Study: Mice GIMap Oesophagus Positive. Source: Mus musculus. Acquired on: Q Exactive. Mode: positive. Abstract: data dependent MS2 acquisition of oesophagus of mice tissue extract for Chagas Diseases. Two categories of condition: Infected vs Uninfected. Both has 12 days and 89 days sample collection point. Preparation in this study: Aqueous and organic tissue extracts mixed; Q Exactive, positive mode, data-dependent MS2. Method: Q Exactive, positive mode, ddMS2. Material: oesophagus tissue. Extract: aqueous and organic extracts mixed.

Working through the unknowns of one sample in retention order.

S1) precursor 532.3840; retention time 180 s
strong (>30%): 391.3207 [C25H43O3+]
medium (5-30%): 67.0544 [C5H7+] 81.0699 [C6H9+] 93.0699 [C7H9+] 95.0855 [C7H11+] 79.0543 [C6H7+] 91.0542 [C7H7+] 55.0546 [C4H7+] 69.0700 [C5H9+] 57.0702 [C4H9+] 107.0855 [C8H11+] 89.0597 57.0338 [C3H5O+] 109.1012 [C8H13+]
Annotation?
Tentative composition C28H54NO8+. The call may need more than this one scan. (p = 0.59).
Chance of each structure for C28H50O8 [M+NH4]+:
CC(C)(C)CC(C)(C)c1ccc(OCCOCCOCCOCCOCCOCCOCCO)cc1: 0.35
other: 0.65

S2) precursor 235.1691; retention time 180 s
strong (>30%): 235.1693 [C15H23O2+ precursor] 57.0702 [C4H9+]
medium (5-30%): 179.1066 [C11H15O2+ loss of C4H8]
weak (<5%): 123.0439 [C7H7O2+] 58.9953 95.0855 [C7H11+] 81.0699 [C6H9+] 217.1951 133.0647 91.0542 164.0158
What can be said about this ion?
Tentatively 3,5-Ditert-butyl-4-hydroxybenzaldehyde, CC(C)(C)c1cc(C=O)cc(C(C)(C)C)c1O or a related isomer (C15H22O2, [M+H]+). (p = 0.57).
Chance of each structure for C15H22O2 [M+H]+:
3,5-Ditert-butyl-4-hydroxybenzaldehyde, CC(C)(C)c1cc(C=O)cc(C(C)(C)C)c1O: 0.43
3,5-Di-tert-butylsalicylaldehyde, CC(C)(C)c1cc(C=O)c(O)c(C(C)(C)C)c1: 0.06
other: 0.51

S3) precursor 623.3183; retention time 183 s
strong (>30%): 363.2892 [C23H39O3+] 67.0544 [C5H7+] 93.0699 [C7H9+] 98.9842 [H4O4P+] 81.0699 [C6H9+] 79.0543 [C6H7+]
medium (5-30%): 95.0855 [C7H11+] 91.0542 [C7H7+] 107.0855 [C8H11+] 121.1012 [C9H13+] 155.0103 [C3H8O5P+] 271.2422 [C20H31+] 55.0546 [C4H7+] 69.0700 [C5H9+]
Annotation?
Tentatively the lipid LPI 20:3 (C29H51O12P, [M+H]+). (p = 0.57)

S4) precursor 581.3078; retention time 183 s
strong (>30%): 98.9842 [H4O4P+] 155.0103 [C3H8O5P+] 339.2891 [C21H39O3+]
medium (5-30%): 81.0699 [C6H9+] 69.0700 [C5H9+] 95.0855 [C7H11+] 265.2525 [C18H33O+] 67.0544 [C5H7+] 83.0855 [C6H11+] 55.0546 [C4H7+] 121.1011 [C9H13+] 93.0699 [C7H9+] 135.1169 [C10H15+] 317.0631 [C9H18O10P+]
What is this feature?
Likely formula C27H51O12P ([M+H-H2O]+, ion C27H50O11P+). Likely class: Glycerophospholipids. This scan alone may not settle the call. (p = 0.89)

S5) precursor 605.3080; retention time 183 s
strong (>30%): 98.9842 [H4O4P+] 155.0104 [C3H8O5P+] 289.2527 [C20H33O+] 363.2893 [C23H39O3+] 93.0699 [C7H9+] 67.0544 [C5H7+] 81.0699 [C6H9+] 271.2421 [C20H31+] 79.0543 [C6H7+]
medium (5-30%): 121.1012 [C9H13+] 95.0856 [C7H11+] 107.0856 [C8H11+] 91.0542 [C7H7+] 317.0631 [C9H18O10P+]
Which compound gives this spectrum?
Tentative composition C29H50O11P+. (p = 0.71)

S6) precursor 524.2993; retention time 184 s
strong (>30%): 184.0734 [C5H15NO4P+] 339.2892 [C21H39O3+] 86.0964 [C5H12N+]
medium (5-30%): 104.1070 [C5H14NO+] 124.9999 [C2H6O4P+] 88.0393 [C3H6NO2+] 69.0700 [C5H9+] 185.0770 98.9842 [H4O4P+] 55.0546 [C4H7+] 95.0855 [C7H11+] 186.0778 60.0811 [C3H10N+] 83.0855 [C6H11+]
Identity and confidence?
Likely formula C24H46NO9P ([M+H]+, ion C24H47NO9P+). This scan alone may not settle the call. (p = 0.73)

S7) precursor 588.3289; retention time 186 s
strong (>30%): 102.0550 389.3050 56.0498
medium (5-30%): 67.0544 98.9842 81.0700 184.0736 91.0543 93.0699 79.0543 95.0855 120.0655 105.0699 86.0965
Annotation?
Tentative formulas, best first: C29H51NO9P+ 0.78. If right, neutral C29H50NO9P, [M+H]+. Assuming C29H51NO9P+: assigned ions: 389.3050 C25H41O3+, 184.0736 C5H15NO4P+, 120.0655 C4H10NO3+, 105.0699 C8H9+, 102.0550 C4H8NO2+, 98.9842 H4O4P+, 95.0855 C7H11+, 93.0699 C7H9+, 91.0543 C7H7+, 86.0965 C5H12N+, 81.0700 C6H9+, 79.0543 C6H7+, 67.0544 C5H7+, 56.0498 C3H6N+. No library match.

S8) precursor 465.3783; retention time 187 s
strong (>30%): 75.0441 [C3H7O2+] 57.0338 [C3H5O+] 57.0702 [C4H9+] 131.0704 [C6H11O3+] 149.0809 [C6H13O4+] 71.0856 [C5H11+]
medium (5-30%): 85.1012 [C6H13+] 385.2926 93.0546 [C3H9O3+] 87.0441 [C4H7O2+] 59.0494 [C3H7O+] 223.1174 [C9H19O6+] 299.2946 [C19H39O2+] 167.0913 [C6H15O5+]
What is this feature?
Tentatively CCCCCCCCCCCCCCCCOCC(O)COCC(O)COCC(O)CO or a related isomer (C25H52O7, [M+H]+). (p = 0.56).
Chance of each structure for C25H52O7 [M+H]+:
CCCCCCCCCCCCCCCCOCC(O)COCC(O)COCC(O)CO: 0.56
CCCCCCCCCCCCCCCCOCC(CO)OCC(CO)OCC(O)CO: 0.04
other: 0.40

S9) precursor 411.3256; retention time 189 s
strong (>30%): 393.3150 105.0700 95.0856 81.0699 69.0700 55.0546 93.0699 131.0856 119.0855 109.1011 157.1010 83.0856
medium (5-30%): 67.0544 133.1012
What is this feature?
Precursor loses H2O to 393.3150. By mass alone: 157.1010 C12H13+, 133.1012 C10H13+, 131.0856 C10H11+, 119.0855 C9H11+, 109.1011 C8H13+, 105.0700 C8H9+, 95.0856 C7H11+, 93.0699 C7H9+, 83.0856 C6H11+, 81.0699 C6H9+, 69.0700 C5H9+, 67.0544 C5H7+, 55.0546 C4H7+. No confident formula. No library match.

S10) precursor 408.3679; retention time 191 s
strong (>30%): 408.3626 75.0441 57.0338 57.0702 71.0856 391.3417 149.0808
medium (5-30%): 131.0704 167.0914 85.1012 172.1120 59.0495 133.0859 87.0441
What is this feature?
Precursor loses NH3 to 391.3417. By mass alone: 172.1120 C12H14N+, 167.0914 C6H15O5+, 149.0808 C6H13O4+, 133.0859 C6H13O3+, 131.0704 C6H11O3+, 87.0441 C4H7O2+, 85.1012 C6H13+, 75.0441 C3H7O2+, 71.0856 C5H11+, 59.0495 C3H7O+, 57.0702 C4H9+, 57.0338 C3H5O+. Often a marker: 133.0859 (polyethylene glycol unit); isomers are possible. No confident formula. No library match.

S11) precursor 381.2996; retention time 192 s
strong (>30%): 289.2526 [C20H33O+ loss of C3H8O3] 81.0699 [C6H9+] 67.0544 [C5H7+] 93.0699 [C7H9+] 95.0855 [C7H11+] 271.2422 [C20H31+] 121.1012 [C9H13+] 79.0543 [C6H7+] 107.0855 [C8H11+] 135.1168 [C10H15+] 131.0856 [C10H11+] 109.1012 [C8H13+] 91.0542 [C7H7+]
medium (5-30%): 381.2990 [C23H41O4+ precursor]
Best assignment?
Likely formula C23H40O4 ([M+H]+, ion C23H41O4+). Likely class: Glycerolipids. (p = 0.96)

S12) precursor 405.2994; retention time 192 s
strong (>30%): 405.3022 [C25H41O4+ precursor] 313.2525 [C22H33O+ loss of C3H8O3] 112.9998 169.0260 81.0699 [C6H9+] 105.0699 [C8H9+] 295.2419 [C22H31+] 67.0544 [C5H7+] 91.0541 [C7H7+] 131.0856 [C10H11+] 93.0699 [C7H9+] 95.0855 [C7H11+] 271.2426 [C20H31+] 145.1012 [C11H13+]
Identity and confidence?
Tentatively the lipid MG 22:5 (C25H40O4, [M+H]+). (p = 0.55)

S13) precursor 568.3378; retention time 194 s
strong (>30%): 104.1070 [C5H14NO+] 184.0734 86.0964 [C5H12N+] 509.2635 [C25H43NaO7P+ loss of C3H9N]
medium (5-30%): 568.3378 [C28H52NNaO7P+ precursor] 146.9818 [C2H5NaO4P+] 124.9999 60.0811 [C3H10N+] 81.0699 [C6H9+] 71.0730 67.0544 [C5H7+] 95.0856 [C7H11+]
weak (<5%): 93.0700 [C7H9+] 79.0543 [C6H7+]
Which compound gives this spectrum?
Tentative composition C28H52NNaO7P+. Likely class: Glycerophospholipids. (p = 0.77)

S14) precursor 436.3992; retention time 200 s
strong (>30%): 57.0338 [C3H5O+] 75.0441 [C3H7O2+] 57.0702 [C4H9+] 71.0855 [C5H11+] 149.0808 [C6H13O4+]
medium (5-30%): 85.1013 [C6H13+] 131.0706 [C6H11O3+] 419.3726 [C24H51O5+ loss of NH3] 167.0914 [C6H15O5+] 184.0734 133.0861 87.0440 [C4H7O2+] 86.0964 59.0493 [C3H7O+]
What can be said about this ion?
Tentatively 3-(2-hydroxy-3-octadecoxypropoxy)propane-1,2-diol, CCCCCCCCCCCCCCCCCCOCC(O)COCC(O)CO or a related isomer (C24H50O5, [M+NH4]+). Likely class: Glycerolipids. (p = 0.52).
Chance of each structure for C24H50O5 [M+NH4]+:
3-(2-hydroxy-3-octadecoxypropoxy)propane-1,2-diol, CCCCCCCCCCCCCCCCCCOCC(O)COCC(O)CO: 0.26
CC(C)CCCCCCCCCCCCCCCOCC(O)COCC(O)CO: 0.17
CCCCCCC(C)CCCCCCCCCCOCC(O)COCC(O)CO: 0.12
other: 0.45

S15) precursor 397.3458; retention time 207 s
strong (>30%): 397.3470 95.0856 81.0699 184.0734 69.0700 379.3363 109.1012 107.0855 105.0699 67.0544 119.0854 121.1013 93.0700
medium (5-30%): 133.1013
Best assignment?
Precursor loses H2O to 379.3363. By mass alone: 133.1013 C10H13+, 121.1013 C9H13+, 119.0854 C9H11+, 109.1012 C8H13+, 107.0855 C8H11+, 105.0699 C8H9+, 95.0856 C7H11+, 93.0700 C7H9+, 81.0699 C6H9+, 69.0700 C5H9+, 67.0544 C5H7+. No confident formula. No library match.

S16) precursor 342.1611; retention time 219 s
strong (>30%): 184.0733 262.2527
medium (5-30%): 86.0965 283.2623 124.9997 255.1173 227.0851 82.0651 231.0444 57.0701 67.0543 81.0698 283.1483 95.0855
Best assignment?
By mass alone: 95.0855 C7H11+, 86.0965 C5H12N+, 82.0651 C5H8N+, 81.0698 C6H9+, 67.0543 C5H7+, 57.0701 C4H9+. No confident formula. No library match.

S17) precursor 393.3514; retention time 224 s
strong (>30%): 145.1012 [C11H13+] 159.1169 [C12H15+] 393.3516 [C29H45+ precursor] 95.0855 [C7H11+] 81.0699 [C6H9+] 69.0700 [C5H9+] 105.0699 [C8H9+] 131.0856 [C10H11+] 295.2421 [C22H31+ loss of C7H14] 107.0855 [C8H11+] 147.1168 [C11H15+] 109.1012 [C8H13+] 117.0699 [C9H9+] 93.0699 [C7H9+]
Best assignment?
Tentative composition C29H45+. (p = 0.77)

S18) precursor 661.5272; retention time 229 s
strong (>30%): 520.5089 [C34H66NO2+] 264.2687 [C18H34N+] 502.4982 [C34H64NO+] 280.2636 [C18H34NO+]
medium (5-30%): 67.0544 [C5H7+] 55.0546 [C4H7+] 82.0652 [C5H8N+] 93.0699 [C7H9+] 69.0700 [C5H9+] 79.0543 [C6H7+] 81.0699 [C6H9+] 95.0855 [C7H11+] 83.0855 [C6H11+] 57.0702 [C4H9+]
What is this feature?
Probably PE-Cer 34:1;O2, C36H73N2O6P, as [M+H]+. (p = 0.78)

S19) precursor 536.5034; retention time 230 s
strong (>30%): 262.2530 [C18H32N+]
medium (5-30%): 82.0652 [C5H8N+] 518.4940 [C34H64NO2+ loss of H2O] 280.2635 [C18H34NO+] 264.2687 [C18H34N+] 67.0544 [C5H7+] 250.2536 [C17H32N+] 95.0855 [C7H11+] 56.0498 [C3H6N+] 81.0700 [C6H9+]
weak (<5%): 79.0543 [C6H7+] 96.0809 [C6H10N+] 93.0700 55.0546
Annotation?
Tentatively the lipid Cer 34:2;O2 (C34H65NO3, [M+H]+). (p = 0.51)

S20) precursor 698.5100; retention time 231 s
strong (>30%): 337.2737 [C21H37O3+] 67.0544 [C5H7+] 81.0700 [C6H9+] 95.0856 [C7H11+]
medium (5-30%): 362.2454 [C18H37NO4P+] 69.0700 [C5H9+] 55.0546 [C4H7+] 79.0544 [C6H7+] 109.1014 [C8H13+] 83.0854 [C6H11+] 93.0699 [C7H9+] 91.0542 [C7H7+] 119.0857 [C9H11+] 107.0856 [C8H11+]
Best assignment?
Tentative composition C39H73NO7P+. This ion alone may not settle the call. (p = 0.86)

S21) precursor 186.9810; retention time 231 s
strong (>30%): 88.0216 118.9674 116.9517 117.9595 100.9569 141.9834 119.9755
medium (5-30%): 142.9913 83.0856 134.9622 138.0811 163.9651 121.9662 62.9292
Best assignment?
Reads as inorganic or metal-containing ion. (p = 0.80)

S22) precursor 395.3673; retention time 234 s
strong (>30%): 395.3670 [C29H47+ precursor] 145.1012 [C11H13+] 159.1168 [C12H15+] 95.0855 [C7H11+] 81.0699 [C6H9+] 105.0700 [C8H9+] 131.0856 [C10H11+]
medium (5-30%): 69.0700 [C5H9+] 147.1170 [C11H15+] 133.1012 [C10H13+] 119.0857 [C9H11+] 57.0702 [C4H9+] 117.0700 [C9H9+] 109.1012 [C8H13+]
Which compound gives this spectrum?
Likely formula C29H50O2 ([M+H-2H2O]+, ion C29H47+). Likely class: Steroids and steroid derivatives. (p = 0.86)

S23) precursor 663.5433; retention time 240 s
strong (>30%): 522.5241 [C34H68NO2+]
medium (5-30%): 67.0544 [C5H7+] 81.0699 [C6H9+] 95.0855 [C7H11+] 504.5122 [C34H66NO+] 55.0546 [C4H7+] 256.2634 [C16H34NO+] 69.0700 [C5H9+] 266.2845 [C18H36N+] 57.0702 [C4H9+] 83.0855 [C6H11+]
weak (<5%): 109.1012 [C8H13+] 280.2639
Best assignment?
Tentatively the lipid PE-Cer 34:0;O2 (C36H75N2O6P, [M+H]+). (p = 0.60)

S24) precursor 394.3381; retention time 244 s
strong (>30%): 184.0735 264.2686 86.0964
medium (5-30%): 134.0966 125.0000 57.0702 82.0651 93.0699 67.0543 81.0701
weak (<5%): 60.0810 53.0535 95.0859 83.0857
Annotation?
By mass alone: 134.0966 C9H12N+, 93.0699 C7H9+, 86.0964 C5H12N+, 82.0651 C5H8N+, 81.0701 C6H9+, 67.0543 C5H7+, 57.0702 C4H9+. No confident formula. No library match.

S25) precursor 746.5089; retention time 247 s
strong (>30%): 184.0735
medium (5-30%): 86.0964 [C5H12N+] 124.9999 120.9662 164.0083 [C2H8NNaO4P+] 81.0700 [C6H9+] 67.0544 [C5H7+] 95.0855 [C7H11+] 69.0700 [C5H9+] 55.0546 [C4H7+] 79.0543 [C6H7+] 60.0811 [C3H10N+] 605.5636 93.0699 [C7H9+]
Which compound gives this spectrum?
Tentative composition C41H74NNaO7P+. (p = 0.72)

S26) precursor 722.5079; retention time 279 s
strong (>30%): 60.0810 [C3H10N+] 59.0606 164.0082 [C2H8NNaO4P+] 120.9660 58.0654 [C3H8N+] 81.0699 [C6H9+] 95.0855 [C7H11+] 67.0544 [C5H7+]
medium (5-30%): 184.0733 679.4651 [C37H69NaO7P+ loss of C2H5N] 722.5064 [C39H74NNaO7P+ precursor] 69.0700 [C5H9+] 79.0542 [C6H7+] 93.0698 [C7H9+]
What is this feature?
Tentative composition C39H74NNaO7P+. Likely class: Glycerophospholipids. (p = 0.76)

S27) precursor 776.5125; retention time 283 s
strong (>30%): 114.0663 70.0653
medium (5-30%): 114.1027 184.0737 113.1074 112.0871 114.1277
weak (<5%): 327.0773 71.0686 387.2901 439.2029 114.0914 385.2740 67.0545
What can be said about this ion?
By mass alone: 114.1277 C7H16N+, 114.1027 C5H12N3+, 114.0663 C4H8N3O+, 113.1074 C6H13N2+, 112.0871 C5H10N3+, 70.0653 C4H8N+. Often a marker: 70.0653 (proline immonium); isomers are possible. No confident formula. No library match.

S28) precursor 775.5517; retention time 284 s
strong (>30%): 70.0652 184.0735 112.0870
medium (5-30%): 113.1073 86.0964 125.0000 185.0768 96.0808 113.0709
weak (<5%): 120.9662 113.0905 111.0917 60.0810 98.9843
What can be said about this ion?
By mass alone: 113.1073 C6H13N2+, 113.0709 C5H9N2O+, 112.0870 C5H10N3+, 96.0808 C6H10N+, 86.0964 C5H12N+, 70.0652 C4H8N+. Often a marker: 70.0652 (proline immonium); isomers are possible. No confident formula. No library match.

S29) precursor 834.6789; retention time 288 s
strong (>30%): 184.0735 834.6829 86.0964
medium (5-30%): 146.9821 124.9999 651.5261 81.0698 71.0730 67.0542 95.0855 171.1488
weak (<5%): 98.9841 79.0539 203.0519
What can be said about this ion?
By mass alone: 95.0855 C7H11+, 86.0964 C5H12N+, 81.0698 C6H9+, 67.0542 C5H7+. No confident formula. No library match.
